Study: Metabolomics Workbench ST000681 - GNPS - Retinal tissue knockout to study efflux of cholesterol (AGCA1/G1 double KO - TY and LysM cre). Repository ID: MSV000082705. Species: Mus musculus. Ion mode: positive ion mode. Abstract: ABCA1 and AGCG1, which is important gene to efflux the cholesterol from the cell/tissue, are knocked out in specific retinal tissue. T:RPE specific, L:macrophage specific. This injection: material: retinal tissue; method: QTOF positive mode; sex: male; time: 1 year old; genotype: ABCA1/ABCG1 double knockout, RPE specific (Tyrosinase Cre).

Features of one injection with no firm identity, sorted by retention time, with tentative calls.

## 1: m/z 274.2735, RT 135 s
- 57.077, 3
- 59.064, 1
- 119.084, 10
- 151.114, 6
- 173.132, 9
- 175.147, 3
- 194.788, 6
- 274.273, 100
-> Composition C16H36NO2+; not identified further. This scan alone may not settle the call.

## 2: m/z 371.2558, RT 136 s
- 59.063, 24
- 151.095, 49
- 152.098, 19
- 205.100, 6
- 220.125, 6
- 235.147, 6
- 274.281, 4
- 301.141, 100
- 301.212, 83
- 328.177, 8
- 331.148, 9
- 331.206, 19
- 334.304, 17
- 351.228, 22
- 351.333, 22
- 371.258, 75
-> Composition C19H40KO4+; not identified further. Another ion of the same compound would help confirm this.

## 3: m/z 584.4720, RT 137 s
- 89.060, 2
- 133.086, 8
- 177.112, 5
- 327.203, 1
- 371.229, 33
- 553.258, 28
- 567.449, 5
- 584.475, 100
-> C30H66NO9+; most likely C30H62O9 as [M+NH4]+. No structure assigned.
Fragment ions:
  m/z 89.060 C4H9O2+
  m/z 133.086 C6H13O3+
  m/z 177.112 C8H17O4+
  m/z 327.203 C14H31O8+
  m/z 371.229 C16H35O9+
  m/z 567.449 C30H63O9+ (NH3 lost)
  m/z 584.475 C30H66NO9+ (precursor)
Candidates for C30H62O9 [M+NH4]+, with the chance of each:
  CCCCCCCCCCCCCCOCCOCCOCCOCCOCCOCCOCCOCCO, p=0.43
  CCCCCCCCCCCCC(C)OCCOCCOCCOCCOCCOCCOCCOCCO (in silico), p=0.05
  something else, p=0.52

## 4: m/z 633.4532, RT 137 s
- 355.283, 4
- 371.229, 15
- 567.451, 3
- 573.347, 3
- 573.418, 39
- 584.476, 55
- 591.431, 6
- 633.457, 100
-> Tentative composition C32H66NaO10+. Another ion of the same compound would help confirm this.

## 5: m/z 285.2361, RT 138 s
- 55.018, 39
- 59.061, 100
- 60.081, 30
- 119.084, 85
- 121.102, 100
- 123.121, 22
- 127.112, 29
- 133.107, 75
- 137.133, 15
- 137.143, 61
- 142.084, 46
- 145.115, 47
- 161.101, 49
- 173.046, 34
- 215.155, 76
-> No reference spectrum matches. No formula scored well. By mass alone: 137.133 C10H17+, 60.081 C3H10N+, 59.061 C2H7N2+, 55.018 C3H3O+.

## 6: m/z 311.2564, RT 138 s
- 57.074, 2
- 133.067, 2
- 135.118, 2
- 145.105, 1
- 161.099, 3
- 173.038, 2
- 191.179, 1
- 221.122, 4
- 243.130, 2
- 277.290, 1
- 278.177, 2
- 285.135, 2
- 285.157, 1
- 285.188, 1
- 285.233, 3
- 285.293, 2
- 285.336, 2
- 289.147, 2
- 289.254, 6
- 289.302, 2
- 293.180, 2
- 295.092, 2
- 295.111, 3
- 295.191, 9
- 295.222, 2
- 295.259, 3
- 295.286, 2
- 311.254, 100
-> Tentative composition C17H36NaO3+. Another ion of the same compound would help confirm this.

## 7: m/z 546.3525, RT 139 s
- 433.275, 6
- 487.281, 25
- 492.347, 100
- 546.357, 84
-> Likely the lipid LPC 18:0 or its isomer PC O-18:0 (C26H54NO7P, [M+Na]+).
Fragment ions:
  m/z 487.281 C23H45NaO7P+ (C3H9N lost)
  m/z 492.347 C25H51NO6P+ (CH3NaO lost)
  m/z 546.357 C26H54NNaO7P+ (precursor)

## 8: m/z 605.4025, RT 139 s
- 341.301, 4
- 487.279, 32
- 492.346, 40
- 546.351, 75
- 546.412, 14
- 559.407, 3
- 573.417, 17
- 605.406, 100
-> Tentative composition C30H62KO9+. Another ion of the same compound would help confirm this.

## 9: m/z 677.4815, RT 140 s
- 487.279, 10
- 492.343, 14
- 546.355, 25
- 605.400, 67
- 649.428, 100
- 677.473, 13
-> Tentative composition C34H70NaO11+. Another ion of the same compound would help confirm this. Much of the strong signal is not assigned to this ion.

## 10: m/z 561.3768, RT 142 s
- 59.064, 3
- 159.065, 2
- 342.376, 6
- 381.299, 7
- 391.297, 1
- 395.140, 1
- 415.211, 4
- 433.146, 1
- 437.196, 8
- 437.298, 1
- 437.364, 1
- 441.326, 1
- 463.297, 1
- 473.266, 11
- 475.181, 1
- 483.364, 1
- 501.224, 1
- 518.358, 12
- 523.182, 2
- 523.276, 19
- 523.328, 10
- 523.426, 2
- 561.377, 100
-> Tentative composition C28H58KO8+. Another ion of the same compound would help confirm this.

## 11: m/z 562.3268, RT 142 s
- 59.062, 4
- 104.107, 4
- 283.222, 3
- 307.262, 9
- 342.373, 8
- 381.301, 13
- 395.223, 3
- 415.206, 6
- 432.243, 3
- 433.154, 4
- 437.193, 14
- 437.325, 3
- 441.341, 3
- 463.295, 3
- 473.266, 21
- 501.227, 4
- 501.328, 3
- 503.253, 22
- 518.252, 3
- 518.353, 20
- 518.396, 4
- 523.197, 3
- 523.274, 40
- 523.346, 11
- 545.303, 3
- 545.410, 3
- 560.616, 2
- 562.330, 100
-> Composition C26H54KNO7P+; not identified further. Another ion of the same compound would help confirm this.

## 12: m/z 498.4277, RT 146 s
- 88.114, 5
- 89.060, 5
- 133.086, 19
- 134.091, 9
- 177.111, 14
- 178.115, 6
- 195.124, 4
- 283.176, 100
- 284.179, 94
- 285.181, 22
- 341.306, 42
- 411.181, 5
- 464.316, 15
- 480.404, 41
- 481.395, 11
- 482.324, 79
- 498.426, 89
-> Tentative composition C26H58NO7+. What was isolated is the M+2 isotope of that ion.

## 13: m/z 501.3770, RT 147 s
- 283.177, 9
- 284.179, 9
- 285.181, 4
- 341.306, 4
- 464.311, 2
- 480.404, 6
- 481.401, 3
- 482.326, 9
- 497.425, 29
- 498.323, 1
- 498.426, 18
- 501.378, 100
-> Composition C26H54NaO7+; not identified further. Another ion of the same compound would help confirm this.

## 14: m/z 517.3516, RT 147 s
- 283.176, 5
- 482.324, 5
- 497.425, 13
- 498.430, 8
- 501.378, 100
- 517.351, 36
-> Tentative composition C26H54KO7+. Another ion of the same compound would help confirm this. Much of the strong signal is not assigned to this ion.

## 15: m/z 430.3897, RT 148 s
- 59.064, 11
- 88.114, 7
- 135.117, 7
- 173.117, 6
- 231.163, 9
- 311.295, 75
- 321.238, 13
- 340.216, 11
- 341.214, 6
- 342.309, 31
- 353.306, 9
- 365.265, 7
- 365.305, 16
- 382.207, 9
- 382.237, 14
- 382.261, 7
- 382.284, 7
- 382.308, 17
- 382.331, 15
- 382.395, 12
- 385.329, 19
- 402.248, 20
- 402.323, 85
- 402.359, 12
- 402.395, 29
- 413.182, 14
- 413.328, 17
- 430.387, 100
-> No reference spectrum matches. No formula scored well. Neutral losses: CO to 402.395, C2H4 to 402.359. By mass alone: 135.117 C10H15+.

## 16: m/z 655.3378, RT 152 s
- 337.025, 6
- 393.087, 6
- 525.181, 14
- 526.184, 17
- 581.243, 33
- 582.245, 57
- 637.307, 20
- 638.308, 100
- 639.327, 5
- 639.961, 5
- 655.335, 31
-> [M+NH4]+ of C33H50O8P2; best candidate, uncertain: CC(C)(C)c1ccc(OP2(=O)OCC3(CO2)COP(=O)(Oc2ccc(C(C)(C)C)cc2C(C)(C)C)OC3)c(C(C)(C)C)c1. What was isolated is the M+1 isotope of that ion.

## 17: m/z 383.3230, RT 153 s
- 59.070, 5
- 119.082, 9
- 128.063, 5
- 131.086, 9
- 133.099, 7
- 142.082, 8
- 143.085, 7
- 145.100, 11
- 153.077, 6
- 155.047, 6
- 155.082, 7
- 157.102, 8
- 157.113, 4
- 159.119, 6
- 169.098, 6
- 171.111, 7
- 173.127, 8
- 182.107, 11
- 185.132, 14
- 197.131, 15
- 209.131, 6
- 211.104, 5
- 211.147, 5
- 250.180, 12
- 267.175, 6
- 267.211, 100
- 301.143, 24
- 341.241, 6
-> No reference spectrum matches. No formula scored well. By mass alone: 157.102 C12H13+, 143.085 C11H11+, 131.086 C10H11+.

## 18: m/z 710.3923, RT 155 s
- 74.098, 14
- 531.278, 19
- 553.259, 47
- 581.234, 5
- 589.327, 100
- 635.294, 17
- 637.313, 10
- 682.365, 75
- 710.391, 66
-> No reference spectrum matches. No formula scored well. Neutral losses: C2H4 to 682.365. By mass alone: 74.098 C4H12N+.

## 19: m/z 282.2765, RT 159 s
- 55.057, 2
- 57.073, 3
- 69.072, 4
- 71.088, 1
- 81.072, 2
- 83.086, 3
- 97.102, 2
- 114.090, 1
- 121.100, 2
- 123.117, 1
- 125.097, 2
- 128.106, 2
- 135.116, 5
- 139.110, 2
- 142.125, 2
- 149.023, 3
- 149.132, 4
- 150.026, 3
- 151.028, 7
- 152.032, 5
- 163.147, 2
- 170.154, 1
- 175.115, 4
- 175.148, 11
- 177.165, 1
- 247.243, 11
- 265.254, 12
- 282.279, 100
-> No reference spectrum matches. No formula scored well.
